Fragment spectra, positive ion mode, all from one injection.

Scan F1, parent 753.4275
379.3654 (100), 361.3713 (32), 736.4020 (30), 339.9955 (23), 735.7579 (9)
Losses from the precursor: NH3 to 736.4020. Formula candidates: C40H62N2NaO10+ (score 0.20, explains 85%). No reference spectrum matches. Retention time: 64.5 min.

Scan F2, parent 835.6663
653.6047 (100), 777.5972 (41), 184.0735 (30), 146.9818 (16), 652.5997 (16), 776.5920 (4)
Composition C47H93N2NaO6P+; not identified further. Retention time: 64.4 min.
Assigned peaks: 776.5920 C44H84NNaO6P+ (loss of C3H9N); 146.9818 C2H5NaO4P+

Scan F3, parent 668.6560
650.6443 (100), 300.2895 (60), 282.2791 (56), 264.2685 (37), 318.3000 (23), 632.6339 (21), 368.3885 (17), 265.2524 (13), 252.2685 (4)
Probably Cer 42:0;O3, C42H85NO4, as [M+H]+. Retention time: 64.9 min.
Assigned peaks: 650.6443 C42H84NO3+ (loss of H2O); 632.6339 C42H82NO2+ (loss of 2 H2O); 368.3885 C24H50NO+; 318.3000 C18H40NO3+; 300.2895 C18H38NO2+; 282.2791 C18H36NO+; 265.2524 C18H33O+; 264.2685 C18H34N+; 252.2685 C17H34N+

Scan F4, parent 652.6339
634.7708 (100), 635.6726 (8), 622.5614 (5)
Reads as inorganic or metal-containing ion. Retention time: 64.3 min.

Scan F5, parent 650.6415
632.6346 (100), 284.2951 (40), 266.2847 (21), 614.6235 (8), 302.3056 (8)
Tentatively the lipid Cer 42:1;O2 (C42H83NO3, [M+H]+). Retention time: 64.7 min.
Assigned peaks: 632.6346 C42H82NO2+ (loss of H2O); 614.6235 C42H80NO+ (loss of 2 H2O); 302.3056 C18H40NO2+; 284.2951 C18H38NO+; 266.2847 C18H36N+

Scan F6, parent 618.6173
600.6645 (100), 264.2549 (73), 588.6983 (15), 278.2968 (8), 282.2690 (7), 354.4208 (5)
Composition C41H80NO2+; not identified further. This scan alone may not settle the call. Some main peaks are unassigned, so the spectrum may be mixed. Retention time: 65.0 min.

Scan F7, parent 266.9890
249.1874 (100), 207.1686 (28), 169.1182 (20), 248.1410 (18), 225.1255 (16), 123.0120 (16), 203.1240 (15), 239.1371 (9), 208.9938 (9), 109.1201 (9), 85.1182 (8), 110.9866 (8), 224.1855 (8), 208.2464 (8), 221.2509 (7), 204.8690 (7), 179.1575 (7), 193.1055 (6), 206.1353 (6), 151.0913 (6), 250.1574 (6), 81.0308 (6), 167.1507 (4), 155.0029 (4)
Reads as inorganic or metal-containing ion. This scan alone may not settle the call. Retention time: 64.8 min.

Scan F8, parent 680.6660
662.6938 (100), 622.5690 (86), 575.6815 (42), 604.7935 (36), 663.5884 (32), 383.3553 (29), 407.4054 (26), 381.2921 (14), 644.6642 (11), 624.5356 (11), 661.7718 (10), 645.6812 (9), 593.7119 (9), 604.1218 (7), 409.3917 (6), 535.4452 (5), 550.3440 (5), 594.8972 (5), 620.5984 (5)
Reads as inorganic or metal-containing ion. Retention time: 64.3 min.

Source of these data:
Source: Homo sapiens
Acquired on: LTQ Orbitrap Velos
Material: primary lung fibroblasts
Time: 12 h
Method: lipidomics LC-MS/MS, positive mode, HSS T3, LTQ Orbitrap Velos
Treatment: mock infection (no virus)
Title: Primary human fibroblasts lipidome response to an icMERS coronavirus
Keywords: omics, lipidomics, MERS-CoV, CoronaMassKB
